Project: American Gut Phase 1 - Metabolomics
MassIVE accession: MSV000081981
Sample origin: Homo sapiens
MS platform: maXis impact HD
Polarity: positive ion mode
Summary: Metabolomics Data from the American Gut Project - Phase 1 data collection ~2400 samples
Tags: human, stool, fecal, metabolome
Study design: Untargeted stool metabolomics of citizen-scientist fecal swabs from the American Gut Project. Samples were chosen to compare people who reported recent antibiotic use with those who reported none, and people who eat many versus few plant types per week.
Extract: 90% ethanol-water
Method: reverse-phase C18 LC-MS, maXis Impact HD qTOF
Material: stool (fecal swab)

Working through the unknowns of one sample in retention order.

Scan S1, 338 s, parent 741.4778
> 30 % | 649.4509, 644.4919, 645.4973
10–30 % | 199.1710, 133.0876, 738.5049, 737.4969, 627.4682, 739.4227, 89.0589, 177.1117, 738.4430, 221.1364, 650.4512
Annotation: Low-mass fragments fit 89.0589 C4H9O2+.

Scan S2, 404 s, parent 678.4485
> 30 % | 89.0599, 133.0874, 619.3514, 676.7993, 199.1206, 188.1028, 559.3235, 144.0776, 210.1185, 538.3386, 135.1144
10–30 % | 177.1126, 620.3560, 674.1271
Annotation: Low-mass fragments fit 89.0599 C4H9O2+.

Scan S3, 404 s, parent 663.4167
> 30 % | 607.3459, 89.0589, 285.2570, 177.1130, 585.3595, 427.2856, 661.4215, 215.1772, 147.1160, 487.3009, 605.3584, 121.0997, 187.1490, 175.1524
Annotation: Low-mass fragments fit 147.1160 C11H15+, 89.0589 C4H9O2+.

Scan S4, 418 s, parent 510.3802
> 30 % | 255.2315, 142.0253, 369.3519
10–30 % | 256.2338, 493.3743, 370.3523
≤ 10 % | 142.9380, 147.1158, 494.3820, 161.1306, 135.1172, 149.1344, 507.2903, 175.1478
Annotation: Low-mass fragments fit 147.1158 C11H15+, 135.1172 C10H15+.

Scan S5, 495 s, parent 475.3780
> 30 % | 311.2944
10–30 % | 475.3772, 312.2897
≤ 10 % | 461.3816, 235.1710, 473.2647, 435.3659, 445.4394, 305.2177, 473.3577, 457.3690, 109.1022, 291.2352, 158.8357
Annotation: Best ion formula, uncertain: C30H51O4+.
Peaks: 311.2944 C20H39O2+ | 457.3690 C30H49O3+ (H2O lost) | 475.3772 C30H51O4+ (precursor)
Ranked candidates for C30H50O4 [M+H]+: Bryodulcosigenin, CC(CCC(O)C(C)(C)O)C1CCC2(C)C3CC=C4C(CCC(O)C4(C)C)C3(C)C(=O)CC12C, p=0.13 | Sapelin a, CC(C)(O)C1OCC(C2CCC3(C)C4=CCC5C(C)(C)C(O)CCC5(C)C4CCC23C)CC1O, p=0.06 | Toonaciliatavarin D, CC1(C)OCC(C2CCC3(C)C4=CCC5C(C)(C)C(O)CCC5(C)C4CCC23C)CC(O)C1O, p=0.04 | none of these, p=0.77

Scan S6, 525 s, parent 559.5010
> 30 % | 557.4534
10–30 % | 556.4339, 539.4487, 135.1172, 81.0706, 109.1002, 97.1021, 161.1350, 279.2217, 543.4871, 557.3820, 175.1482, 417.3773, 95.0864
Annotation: Low-mass fragments fit 135.1172 C10H15+, 109.1002 C8H13+, 95.0864 C7H11+, 81.0706 C6H9+.

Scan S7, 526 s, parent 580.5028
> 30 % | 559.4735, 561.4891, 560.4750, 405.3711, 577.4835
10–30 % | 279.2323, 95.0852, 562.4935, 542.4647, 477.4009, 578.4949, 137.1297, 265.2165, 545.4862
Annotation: Tentative formulas, best first: C34H66N3O4+ (score 0.10, explains 76%). Low-mass fragments fit 95.0852 C7H11+.
